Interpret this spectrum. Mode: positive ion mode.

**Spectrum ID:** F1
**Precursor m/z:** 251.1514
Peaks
mz:234.9525 ab:734
mz:218.9351 ab:495
mz:198.9283 ab:580
mz:195.1147 ab:9999 "C10H15N2O2+"
mz:194.9047 ab:512
mz:184.0526 ab:563
mz:167.1194 ab:2269 "C9H15N2O+"
mz:166.1441 ab:614
mz:137.0467 ab:546 "C5H5N4O+"
mz:125.0709 ab:836 "C6H9N2O+"
mz:122.0687 ab:580
mz:103.0529 ab:461 "C8H7+"
mz:95.0679 ab:461
mz:83.9771 ab:478
Assignment: C12H19N4O2+; most likely C12H18N4O2 as [M+H]+. No structure assigned. This scan alone may not settle the call. RT 0.7 min.
Ranked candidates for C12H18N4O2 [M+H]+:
0.30 Cyclo(histidyl-leucyl), CC(C)CC1NC(=O)C(Cc2cnc[nH]2)NC1=O
0.70 not listed

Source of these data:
Organism or sample type: Pseudomonas aeruginosa
Acquired on: microTOF LC
Strain: PA14
Genotype: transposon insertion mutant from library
Extract: ethyl acetate/methanol
Dataset: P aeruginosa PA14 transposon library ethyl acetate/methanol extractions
